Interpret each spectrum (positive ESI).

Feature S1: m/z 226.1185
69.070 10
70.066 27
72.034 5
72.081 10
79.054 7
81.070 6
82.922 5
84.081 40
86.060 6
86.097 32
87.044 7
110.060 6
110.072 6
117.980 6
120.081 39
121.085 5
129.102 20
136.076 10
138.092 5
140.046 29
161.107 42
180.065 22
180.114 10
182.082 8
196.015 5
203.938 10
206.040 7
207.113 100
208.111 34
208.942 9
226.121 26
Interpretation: Best ion formula, uncertain: C10H16N3O3+. Another ion of the same compound would help confirm this. RT = 0.9 min.
Peak formulas, by exact mass: 69.070 = C5H9+; 70.066 = C4H8N+; 72.081 = C4H10N+; 79.054 = C6H7+; 81.070 = C6H9+; 84.081 = C5H10N+; 86.060 = C4H8NO+; 86.097 = C5H12N+; 87.044 = C4H7O2+; 110.060 = C6H8NO+; 110.072 = C5H8N3+; 120.081 = C8H10N+; 129.102 = C6H13N2O+ loss of C4H3NO2; 136.076 = C8H10NO+ loss of C2H6N2O2; 138.092 = C8H12NO+ loss of C2H4N2O2; 140.046 = C5H6N3O2+ loss of C5H10O; 180.065 = C9H10NO3+ loss of CH6N2; 180.114 = C9H14N3O+ loss of CH2O2; 182.082 = C9H12NO3+ loss of CH4N2; 226.121 = C10H16N3O3+ (precursor)

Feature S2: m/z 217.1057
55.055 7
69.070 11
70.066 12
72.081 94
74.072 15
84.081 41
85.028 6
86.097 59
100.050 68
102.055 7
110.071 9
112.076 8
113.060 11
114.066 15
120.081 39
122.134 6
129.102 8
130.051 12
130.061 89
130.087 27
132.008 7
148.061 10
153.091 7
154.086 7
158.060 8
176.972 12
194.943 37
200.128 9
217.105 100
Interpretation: By mass alone: 120.081 C8H10N+, 114.066 C4H8N3O+, 112.076 C6H10NO+, 110.071 C5H8N3+, 100.050 C3H6N3O+, 86.097 C5H12N+, 85.028 C4H5O2+, 84.081 C5H10N+, 74.072 C2H8N3+, 72.081 C4H10N+, 70.066 C4H8N+, 69.070 C5H9+, 55.055 C4H7+. Often a marker: 120.081 (phenylalanine immonium), 86.097 (leucine or isoleucine immonium), 84.081 (lysine or pipecolate immonium); isomers are possible. Formula: undetermined. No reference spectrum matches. RT = 1.0 min

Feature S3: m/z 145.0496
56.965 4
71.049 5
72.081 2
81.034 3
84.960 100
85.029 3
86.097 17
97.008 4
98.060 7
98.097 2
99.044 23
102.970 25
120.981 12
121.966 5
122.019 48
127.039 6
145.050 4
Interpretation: Mass differences fit CH2O2 to 99.044. By mass alone: 127.039 C6H7O3+, 99.044 C5H7O2+, 71.049 C4H7O+. Formula: undetermined. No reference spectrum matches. RT = 1.0 min

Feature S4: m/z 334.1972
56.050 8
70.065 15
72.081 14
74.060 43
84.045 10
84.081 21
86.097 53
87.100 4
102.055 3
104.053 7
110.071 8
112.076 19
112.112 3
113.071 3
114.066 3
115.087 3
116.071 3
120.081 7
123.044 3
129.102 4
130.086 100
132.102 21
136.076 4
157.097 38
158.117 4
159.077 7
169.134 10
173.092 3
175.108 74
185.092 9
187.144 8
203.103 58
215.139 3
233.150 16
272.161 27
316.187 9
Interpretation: [M+H]+ of C14H27N3O6; a weak lead is Thr-Thr-Leu, CC(C)CC(NC(=O)C(NC(=O)C(N)C(C)O)C(C)O)C(=O)O or something close to it. Likely class: Polypeptides. RT = 1.0 min.
Candidates for C14H27N3O6 [M+H]+, with the chance of each: 0.15 Thr-Thr-Leu, CC(C)CC(NC(=O)C(NC(=O)C(N)C(C)O)C(C)O)C(=O)O; 0.11 Thr-Thr-Ile, CCC(C)C(NC(=O)C(NC(=O)C(N)C(C)O)C(C)O)C(=O)O; 0.74 none of these
Peak formulas, by exact mass: 56.050 = C3H6N+; 70.065 = C4H8N+; 72.081 = C4H10N+; 74.060 = C3H8NO+; 84.045 = C4H6NO+; 84.081 = C5H10N+; 86.097 = C5H12N+; 110.071 = C5H8N3+; 112.076 = C6H10NO+; 120.081 = C8H10N+; 130.086 = C6H12NO2+; 132.102 = C6H14NO2+; 157.097 = C7H13N2O2+; 158.117 = C8H16NO2+; 159.077 = C6H11N2O3+; 169.134 = C9H17N2O+; 175.108 = C7H15N2O3+; 185.092 = C8H13N2O3+; 187.144 = C9H19N2O2+; 203.103 = C8H15N2O4+; 233.150 = C10H21N2O4+; 272.161 = C12H22N3O4+ loss of C2H6O2; 316.187 = C14H26N3O5+ loss of H2O

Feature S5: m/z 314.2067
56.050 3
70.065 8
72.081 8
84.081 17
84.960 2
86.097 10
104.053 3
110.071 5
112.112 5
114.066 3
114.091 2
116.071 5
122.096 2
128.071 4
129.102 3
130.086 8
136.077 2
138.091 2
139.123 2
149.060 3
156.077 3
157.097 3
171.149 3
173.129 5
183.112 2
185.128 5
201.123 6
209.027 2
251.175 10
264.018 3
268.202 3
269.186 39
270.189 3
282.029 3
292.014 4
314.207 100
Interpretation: Best ion formula, uncertain: C15H28N3O4+. RT = 1.0 min.
Peak formulas, by exact mass: 56.050 = C3H6N+; 70.065 = C4H8N+; 72.081 = C4H10N+; 84.081 = C5H10N+; 86.097 = C5H12N+; 110.071 = C5H8N3+; 112.112 = C7H14N+; 114.066 = C4H8N3O+; 114.091 = C6H12NO+; 116.071 = C5H10NO2+; 122.096 = C8H12N+; 128.071 = C6H10NO2+; 129.102 = C6H13N2O+; 130.086 = C6H12NO2+; 138.091 = C8H12NO+; 139.123 = C8H15N2+; 149.060 = C9H9O2+; 156.077 = C6H10N3O2+; 157.097 = C7H13N2O2+; 171.149 = C9H19N2O+; 173.129 = C8H17N2O2+; 183.112 = C9H15N2O2+; 185.128 = C9H17N2O2+; 201.123 = C9H17N2O3+; 251.175 = C14H23N2O2+ loss of CH5NO2; 268.202 = C14H26N3O2+ loss of CH2O2; 269.186 = C14H25N2O3+ loss of CH3NO; 314.207 = C15H28N3O4+ (precursor)

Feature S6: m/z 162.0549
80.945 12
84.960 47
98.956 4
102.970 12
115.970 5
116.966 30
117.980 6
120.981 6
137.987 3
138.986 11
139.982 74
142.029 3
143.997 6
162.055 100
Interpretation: Likely magnesium adduct ion: MgC3H12N3OS+. RT = 1.0 min

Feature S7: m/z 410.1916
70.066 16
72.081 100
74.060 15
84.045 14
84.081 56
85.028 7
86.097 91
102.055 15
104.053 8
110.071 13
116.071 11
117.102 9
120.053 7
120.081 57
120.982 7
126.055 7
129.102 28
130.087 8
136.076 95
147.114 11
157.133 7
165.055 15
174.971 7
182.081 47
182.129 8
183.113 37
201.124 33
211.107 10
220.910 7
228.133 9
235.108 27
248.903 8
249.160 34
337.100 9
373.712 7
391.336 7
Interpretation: [M+H]+ of C19H27N3O7; a weak lead is Glu-Val-Tyr, CC(C)C(NC(=O)C(N)CCC(=O)O)C(=O)NC(Cc1ccc(O)cc1)C(=O)O or something close to it. Likely class: Polypeptides. RT = 1.0 min.
Candidates for C19H27N3O7 [M+H]+, with the chance of each: 0.05 Leu-Asp-Tyr, CC(C)CC(N)C(=O)NC(CC(=O)O)C(=O)NC(Cc1ccc(O)cc1)C(=O)O; 0.04 Asp-Leu-Tyr, CC(C)CC(NC(=O)C(N)CC(=O)O)C(=O)NC(Cc1ccc(O)cc1)C(=O)O; 0.03 Glu-Val-Tyr, CC(C)C(NC(=O)C(N)CCC(=O)O)C(=O)NC(Cc1ccc(O)cc1)C(=O)O; 0.88 none of these
Peak formulas, by exact mass: 70.066 = C4H8N+; 72.081 = C4H10N+; 74.060 = C3H8NO+; 84.045 = C4H6NO+; 84.081 = C5H10N+; 85.028 = C4H5O2+; 86.097 = C5H12N+; 102.055 = C4H8NO2+; 110.071 = C5H8N3+; 116.071 = C5H10NO2+; 117.102 = C5H13N2O+; 120.081 = C8H10N+; 126.055 = C6H8NO2+; 129.102 = C6H13N2O+; 130.087 = C6H12NO2+; 136.076 = C8H10NO+; 147.114 = C6H15N2O2+; 157.133 = C8H17N2O+; 165.055 = C9H9O3+; 182.081 = C9H12NO3+; 182.129 = C9H16N3O+; 183.113 = C9H15N2O2+; 201.124 = C9H17N2O3+; 211.107 = C10H15N2O3+; 228.133 = C10H18N3O3+; 235.108 = C12H15N2O3+; 249.160 = C14H21N2O2+

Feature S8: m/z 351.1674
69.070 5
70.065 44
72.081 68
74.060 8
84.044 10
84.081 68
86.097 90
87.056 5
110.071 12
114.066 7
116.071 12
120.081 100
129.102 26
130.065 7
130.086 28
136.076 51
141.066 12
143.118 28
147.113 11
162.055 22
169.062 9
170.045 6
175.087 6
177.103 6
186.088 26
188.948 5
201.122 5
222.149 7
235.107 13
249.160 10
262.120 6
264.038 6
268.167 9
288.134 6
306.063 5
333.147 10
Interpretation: Best ion formula, uncertain: C16H23N4O5+. RT = 1.0 min.
Candidates for C16H22N4O5 [M+H]+, with the chance of each: 0.10 Gly-Gln-Phe, NCC(=O)NC(CCC(N)=O)C(=O)NC(Cc1ccccc1)C(=O)O; 0.90 none of these
Peak formulas, by exact mass: 69.070 = C5H9+; 70.065 = C4H8N+; 72.081 = C4H10N+; 74.060 = C3H8NO+; 84.044 = C4H6NO+; 84.081 = C5H10N+; 86.097 = C5H12N+; 87.056 = C3H7N2O+; 110.071 = C5H8N3+; 114.066 = C4H8N3O+; 116.071 = C5H10NO2+; 120.081 = C8H10N+; 129.102 = C6H13N2O+; 130.065 = C9H8N+; 130.086 = C6H12NO2+; 136.076 = C8H10NO+; 141.066 = C6H9N2O2+; 143.118 = C7H15N2O+; 147.113 = C6H15N2O2+; 162.055 = C9H8NO2+; 169.062 = C7H9N2O3+; 170.045 = C7H8NO4+; 175.087 = C10H11N2O+; 177.103 = C10H13N2O+; 186.088 = C7H12N3O3+; 222.149 = C13H20NO2+; 235.107 = C12H15N2O3+; 249.160 = C14H21N2O2+; 288.134 = C15H18N3O3+ loss of CH5NO2

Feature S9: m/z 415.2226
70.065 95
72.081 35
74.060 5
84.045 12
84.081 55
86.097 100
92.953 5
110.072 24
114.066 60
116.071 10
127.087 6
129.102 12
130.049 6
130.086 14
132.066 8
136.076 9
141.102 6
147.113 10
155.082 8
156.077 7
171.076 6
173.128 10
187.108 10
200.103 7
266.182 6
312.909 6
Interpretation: By mass alone: 171.076 C7H11N2O3+, 147.113 C6H15N2O2+, 136.076 C8H10NO+, 132.066 C5H10NO3+, 130.086 C6H12NO2+, 129.102 C6H13N2O+, 127.087 C6H11N2O+, 116.071 C5H10NO2+, 114.066 C4H8N3O+, 86.097 C5H12N+, 84.081 C5H10N+, 84.045 C4H6NO+, 74.060 C3H8NO+, 72.081 C4H10N+, 70.065 C4H8N+. Often a marker: 86.097 (leucine or isoleucine immonium), 84.081 (lysine or pipecolate immonium), 70.065 (proline immonium); isomers are possible. Formula: undetermined. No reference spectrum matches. RT = 1.0 min

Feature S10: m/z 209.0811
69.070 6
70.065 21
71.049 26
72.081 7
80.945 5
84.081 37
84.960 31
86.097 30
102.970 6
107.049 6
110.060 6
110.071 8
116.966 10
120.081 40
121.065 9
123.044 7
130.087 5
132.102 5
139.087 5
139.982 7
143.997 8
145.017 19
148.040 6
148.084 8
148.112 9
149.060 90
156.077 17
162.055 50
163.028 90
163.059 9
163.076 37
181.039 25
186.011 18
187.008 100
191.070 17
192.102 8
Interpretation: Mass differences fit CH2O2 to 163.076, C2H4O2 to 149.060. By mass alone: 156.077 C6H10N3O2+, 132.102 C6H14NO2+, 123.044 C7H7O2+, 107.049 C7H7O+, 72.081 C4H10N+, 71.049 C4H7O+, 70.065 C4H8N+, 69.070 C5H9+. Often a marker: 70.065 (proline immonium); isomers are possible. Formula: undetermined. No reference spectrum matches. RT = 1.0 min

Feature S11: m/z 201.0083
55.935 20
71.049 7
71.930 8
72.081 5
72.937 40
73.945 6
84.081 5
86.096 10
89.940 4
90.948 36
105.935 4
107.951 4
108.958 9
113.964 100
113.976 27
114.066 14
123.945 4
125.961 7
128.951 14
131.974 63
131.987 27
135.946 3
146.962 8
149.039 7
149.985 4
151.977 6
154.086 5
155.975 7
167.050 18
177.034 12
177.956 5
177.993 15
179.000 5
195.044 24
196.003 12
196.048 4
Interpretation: Likely inorganic or metal-containing ion. RT = 1.0 min

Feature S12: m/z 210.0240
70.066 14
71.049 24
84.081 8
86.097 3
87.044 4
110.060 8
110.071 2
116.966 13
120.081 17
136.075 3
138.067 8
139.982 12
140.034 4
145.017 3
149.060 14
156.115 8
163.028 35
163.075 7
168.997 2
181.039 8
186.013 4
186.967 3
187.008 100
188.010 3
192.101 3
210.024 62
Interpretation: Formula: undetermined. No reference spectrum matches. RT = 1.0 min

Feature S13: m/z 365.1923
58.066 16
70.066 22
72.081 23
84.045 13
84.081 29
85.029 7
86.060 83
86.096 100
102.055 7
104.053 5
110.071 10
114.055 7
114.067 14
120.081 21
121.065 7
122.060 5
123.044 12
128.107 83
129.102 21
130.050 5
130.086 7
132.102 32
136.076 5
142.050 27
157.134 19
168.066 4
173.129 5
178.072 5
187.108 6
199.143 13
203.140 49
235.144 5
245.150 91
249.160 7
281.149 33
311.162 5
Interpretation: C15H29N2O8+; most likely C15H28N2O8 as [M+H]+. No structure assigned. Likely class: Carboxylic acids and derivatives. This scan alone may not settle the call. RT = 1.1 min.
Peak formulas, by exact mass: 58.066 = C3H8N+; 70.066 = C4H8N+; 72.081 = C4H10N+; 84.045 = C4H6NO+; 84.081 = C5H10N+; 85.029 = C4H5O2+; 86.060 = C4H8NO+; 86.096 = C5H12N+; 102.055 = C4H8NO2+; 114.055 = C5H8NO2+; 120.081 = C8H10N+; 121.065 = C8H9O+; 122.060 = C7H8NO+; 123.044 = C7H7O2+; 128.107 = C7H14NO+; 129.102 = C6H13N2O+; 130.050 = C5H8NO3+; 130.086 = C6H12NO2+; 132.102 = C6H14NO2+; 136.076 = C8H10NO+; 142.050 = C6H8NO3+; 157.134 = C8H17N2O+; 168.066 = C8H10NO3+; 173.129 = C8H17N2O2+; 178.072 = C6H12NO5+; 187.108 = C8H15N2O3+; 199.143 = C10H19N2O2+; 203.140 = C9H19N2O3+; 235.144 = C13H19N2O2+; 245.150 = C11H21N2O4+; 249.160 = C14H21N2O2+; 281.149 = C14H21N2O4+ loss of CH8O4

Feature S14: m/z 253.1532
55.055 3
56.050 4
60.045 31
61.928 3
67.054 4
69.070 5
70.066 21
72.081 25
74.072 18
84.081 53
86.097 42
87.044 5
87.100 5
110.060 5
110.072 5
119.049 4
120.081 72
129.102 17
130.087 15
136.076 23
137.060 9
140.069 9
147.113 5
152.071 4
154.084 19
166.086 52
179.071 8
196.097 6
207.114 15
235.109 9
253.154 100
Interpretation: C11H22N2NaO3+; most likely C11H22N2O3 as [M+Na]+. No structure assigned. Likely class: Carboxylic acids and derivatives. RT = 1.1 min.
Peak formulas, by exact mass: 55.055 = C4H7+; 56.050 = C3H6N+; 60.045 = C2H6NO+; 67.054 = C5H7+; 69.070 = C5H9+; 70.066 = C4H8N+; 72.081 = C4H10N+; 84.081 = C5H10N+; 86.097 = C5H12N+; 87.044 = C4H7O2+; 110.060 = C6H8NO+; 119.049 = C8H7O+; 120.081 = C8H10N+; 129.102 = C6H13N2O+; 130.087 = C6H12NO2+; 136.076 = C8H10NO+; 137.060 = C8H9O2+; 140.069 = C5H11NNaO2+; 147.113 = C6H15N2O2+; 152.071 = C8H10NO2+; 154.084 = C6H13NNaO2+ loss of C5H9NO; 166.086 = C9H12NO2+ loss of C2H10NNaO; 253.154 = C11H22N2NaO3+ (precursor)

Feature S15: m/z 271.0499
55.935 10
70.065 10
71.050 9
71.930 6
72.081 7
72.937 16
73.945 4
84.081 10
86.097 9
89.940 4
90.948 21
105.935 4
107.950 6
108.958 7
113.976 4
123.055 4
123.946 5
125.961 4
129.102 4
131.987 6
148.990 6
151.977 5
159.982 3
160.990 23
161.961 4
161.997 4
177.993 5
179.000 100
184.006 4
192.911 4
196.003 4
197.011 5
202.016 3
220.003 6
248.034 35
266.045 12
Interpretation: Likely iron adduct ion: FeC10H17NO4+. RT = 1.1 min
